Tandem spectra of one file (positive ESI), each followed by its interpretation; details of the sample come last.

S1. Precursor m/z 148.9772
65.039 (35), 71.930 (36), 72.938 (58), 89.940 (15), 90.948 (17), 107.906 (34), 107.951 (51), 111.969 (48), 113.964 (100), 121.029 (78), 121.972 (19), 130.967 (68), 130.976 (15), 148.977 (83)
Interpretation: Reads as inorganic or metal-containing ion. Retention time: 12.5 min.

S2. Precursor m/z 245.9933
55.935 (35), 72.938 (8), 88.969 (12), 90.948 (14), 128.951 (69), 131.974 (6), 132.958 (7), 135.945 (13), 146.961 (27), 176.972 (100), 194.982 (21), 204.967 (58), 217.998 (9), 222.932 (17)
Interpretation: Reads as inorganic or metal-containing ion. Retention time: 12.5 min.

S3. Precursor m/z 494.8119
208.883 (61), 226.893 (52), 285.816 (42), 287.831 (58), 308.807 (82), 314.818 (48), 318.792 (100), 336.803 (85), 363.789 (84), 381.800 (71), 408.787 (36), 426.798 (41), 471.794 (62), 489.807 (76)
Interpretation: Reads as inorganic or metal-containing ion. Retention time: 12.5 min.

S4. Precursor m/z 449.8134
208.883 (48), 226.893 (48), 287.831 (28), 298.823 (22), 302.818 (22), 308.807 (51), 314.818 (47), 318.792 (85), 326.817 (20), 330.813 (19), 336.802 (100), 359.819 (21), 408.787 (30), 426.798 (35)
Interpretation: Reads as inorganic or metal-containing ion. Retention time: 12.5 min.

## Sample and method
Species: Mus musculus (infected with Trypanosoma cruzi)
Mass spectrometer: Q Exactive
Preparation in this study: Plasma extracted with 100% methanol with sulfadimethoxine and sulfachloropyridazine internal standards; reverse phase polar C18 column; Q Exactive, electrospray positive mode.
Material: blood plasma
Health: acute Chagas disease
Latitude and longitude as deposited: 35.19 N, 97.44 W
Treatment: benznidazole
Method: polar C18, positive mode, Q Exactive
Extract: methanol (100%)
Dataset: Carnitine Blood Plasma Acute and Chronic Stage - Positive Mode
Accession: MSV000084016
